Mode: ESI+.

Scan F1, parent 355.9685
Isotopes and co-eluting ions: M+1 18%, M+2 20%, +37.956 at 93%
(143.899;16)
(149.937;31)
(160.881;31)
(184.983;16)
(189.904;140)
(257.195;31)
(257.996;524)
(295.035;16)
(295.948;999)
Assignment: Likely inorganic or metal-containing ion. This scan alone may not settle the call. (p = 0.78). Retention 4.9 min.

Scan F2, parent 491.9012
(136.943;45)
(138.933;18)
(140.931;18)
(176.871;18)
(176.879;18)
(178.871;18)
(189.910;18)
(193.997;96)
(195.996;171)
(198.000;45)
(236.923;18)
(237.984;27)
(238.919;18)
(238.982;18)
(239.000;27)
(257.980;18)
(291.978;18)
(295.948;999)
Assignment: Likely inorganic or metal-containing ion. (p = 0.80). Retention 4.9 min.

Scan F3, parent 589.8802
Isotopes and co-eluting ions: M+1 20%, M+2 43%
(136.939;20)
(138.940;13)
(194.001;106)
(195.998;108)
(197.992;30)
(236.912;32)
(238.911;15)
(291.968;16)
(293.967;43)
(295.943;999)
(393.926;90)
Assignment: Likely inorganic or metal-containing ion. (p = 0.80). Retention 4.9 min.

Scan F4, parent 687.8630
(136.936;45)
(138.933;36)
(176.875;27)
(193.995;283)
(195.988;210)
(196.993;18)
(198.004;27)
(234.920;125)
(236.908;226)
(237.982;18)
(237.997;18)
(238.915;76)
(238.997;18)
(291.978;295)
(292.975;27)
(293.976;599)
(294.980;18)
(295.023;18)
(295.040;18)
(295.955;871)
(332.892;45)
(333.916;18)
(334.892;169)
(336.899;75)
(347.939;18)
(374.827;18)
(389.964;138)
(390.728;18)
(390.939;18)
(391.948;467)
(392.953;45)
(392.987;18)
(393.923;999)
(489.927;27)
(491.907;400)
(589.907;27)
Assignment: Likely inorganic or metal-containing ion. (p = 0.80). Retention 4.9 min.

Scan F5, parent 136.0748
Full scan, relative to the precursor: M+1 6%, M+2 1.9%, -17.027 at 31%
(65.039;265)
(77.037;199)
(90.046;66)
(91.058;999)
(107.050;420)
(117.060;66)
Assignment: Ion formula C8H10NO+; adduct and structure open. May be an in-source fragment. Some main peaks are unassigned, so the spectrum may be mixed. Retention 4.9 min.

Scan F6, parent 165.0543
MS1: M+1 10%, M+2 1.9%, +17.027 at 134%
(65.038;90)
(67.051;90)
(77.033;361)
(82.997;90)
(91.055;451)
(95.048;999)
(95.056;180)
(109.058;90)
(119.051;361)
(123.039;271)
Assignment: Ion formula C9H9O3+; adduct and structure open. This scan alone may not settle the call. (p = 0.98). Retention 4.9 min.
Fragment ions: m/z 65.038 C5H5+ | m/z 91.055 C7H7+ (loss of C2H2O3) | m/z 95.048 C6H7O+ (loss of C3H2O2)

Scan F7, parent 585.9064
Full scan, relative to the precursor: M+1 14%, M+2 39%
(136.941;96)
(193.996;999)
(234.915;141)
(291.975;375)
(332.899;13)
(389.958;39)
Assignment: Likely inorganic or metal-containing ion. (p = 0.80). Retention 4.9 min.

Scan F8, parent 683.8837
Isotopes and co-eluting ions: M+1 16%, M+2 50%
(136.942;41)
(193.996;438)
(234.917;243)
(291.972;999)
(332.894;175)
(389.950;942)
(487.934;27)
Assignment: Likely inorganic or metal-containing ion. (p = 0.80). Retention 4.9 min.

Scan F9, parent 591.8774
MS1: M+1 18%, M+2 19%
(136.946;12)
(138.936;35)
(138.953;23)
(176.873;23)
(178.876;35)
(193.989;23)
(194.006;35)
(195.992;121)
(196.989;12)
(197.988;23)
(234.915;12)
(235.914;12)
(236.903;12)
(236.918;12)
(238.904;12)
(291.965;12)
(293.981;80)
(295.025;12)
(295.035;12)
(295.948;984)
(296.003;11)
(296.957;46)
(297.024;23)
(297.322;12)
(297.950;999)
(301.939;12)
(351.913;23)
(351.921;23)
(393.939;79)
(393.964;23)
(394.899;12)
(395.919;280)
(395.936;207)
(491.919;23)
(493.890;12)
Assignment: Likely inorganic or metal-containing ion. (p = 0.80). Retention 4.9 min.

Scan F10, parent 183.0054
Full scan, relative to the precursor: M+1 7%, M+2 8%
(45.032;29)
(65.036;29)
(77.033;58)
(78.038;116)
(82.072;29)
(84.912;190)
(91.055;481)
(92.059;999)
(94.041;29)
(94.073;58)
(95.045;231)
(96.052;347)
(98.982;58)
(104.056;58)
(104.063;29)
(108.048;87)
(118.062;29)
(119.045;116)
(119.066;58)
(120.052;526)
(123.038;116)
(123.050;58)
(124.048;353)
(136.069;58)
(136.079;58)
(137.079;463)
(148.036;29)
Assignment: Best ion formula, uncertain: C6H8KO4+. Another ion of the same compound would help confirm this. Some main peaks are unassigned, so the spectrum may be mixed. Retention 4.9 min.

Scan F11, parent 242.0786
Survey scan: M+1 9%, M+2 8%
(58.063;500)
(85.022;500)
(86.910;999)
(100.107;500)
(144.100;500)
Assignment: Ion formula C9H17KNO4+; adduct and structure open. Another ion of the same compound would help confirm this. Some main peaks are unassigned, so the spectrum may be mixed. Retention 4.9 min.

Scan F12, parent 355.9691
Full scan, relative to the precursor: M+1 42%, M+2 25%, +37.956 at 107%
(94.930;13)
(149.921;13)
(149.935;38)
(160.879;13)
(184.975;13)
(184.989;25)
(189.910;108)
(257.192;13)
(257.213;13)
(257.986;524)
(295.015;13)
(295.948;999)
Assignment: Likely inorganic or metal-containing ion. (p = 0.80). Retention 4.9 min.

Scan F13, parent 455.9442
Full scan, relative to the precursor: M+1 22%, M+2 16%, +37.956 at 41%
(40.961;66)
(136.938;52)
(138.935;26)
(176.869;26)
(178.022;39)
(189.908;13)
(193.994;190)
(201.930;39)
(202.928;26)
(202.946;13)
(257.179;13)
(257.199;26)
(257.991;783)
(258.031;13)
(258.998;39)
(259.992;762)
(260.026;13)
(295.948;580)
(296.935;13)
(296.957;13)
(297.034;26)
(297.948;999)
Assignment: Likely inorganic or metal-containing ion. (p = 0.80). Retention 4.9 min.

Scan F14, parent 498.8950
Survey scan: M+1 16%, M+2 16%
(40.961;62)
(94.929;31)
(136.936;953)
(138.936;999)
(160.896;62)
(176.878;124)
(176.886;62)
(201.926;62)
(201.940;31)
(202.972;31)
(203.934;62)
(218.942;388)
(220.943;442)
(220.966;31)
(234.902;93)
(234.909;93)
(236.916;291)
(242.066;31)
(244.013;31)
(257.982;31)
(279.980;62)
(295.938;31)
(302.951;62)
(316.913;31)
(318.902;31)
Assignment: Likely inorganic or metal-containing ion. (p = 0.80). Retention 4.9 min.

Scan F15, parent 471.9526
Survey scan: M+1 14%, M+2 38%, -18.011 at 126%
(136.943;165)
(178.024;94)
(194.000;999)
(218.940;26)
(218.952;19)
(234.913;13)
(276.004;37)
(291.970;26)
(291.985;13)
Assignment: Formula: undetermined. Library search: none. Retention 5.0 min.

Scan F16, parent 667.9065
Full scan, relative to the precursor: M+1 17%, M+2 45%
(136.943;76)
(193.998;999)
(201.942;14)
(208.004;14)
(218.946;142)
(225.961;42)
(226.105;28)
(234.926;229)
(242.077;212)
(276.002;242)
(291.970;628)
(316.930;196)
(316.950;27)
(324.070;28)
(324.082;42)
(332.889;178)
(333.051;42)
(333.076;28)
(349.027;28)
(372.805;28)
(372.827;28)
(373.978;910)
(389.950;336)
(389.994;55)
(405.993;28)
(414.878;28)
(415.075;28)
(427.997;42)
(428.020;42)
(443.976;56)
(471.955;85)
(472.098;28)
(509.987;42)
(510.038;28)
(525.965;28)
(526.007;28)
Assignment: Likely inorganic or metal-containing ion. (p = 0.80). Retention 5.0 min.

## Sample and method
Organism: Homo sapiens
Acquired on: ABI Sciex 6600 TripleTOF
This injection: material: Cultured cells; strain: PLC/PRF/5 (PLC) hepatocellular carcinoma cell line; genotype: wild type; chromatography: HILIC; ACQUITY UPLC BEH Amide (100 x 2.1mm,1.7um)
Dataset: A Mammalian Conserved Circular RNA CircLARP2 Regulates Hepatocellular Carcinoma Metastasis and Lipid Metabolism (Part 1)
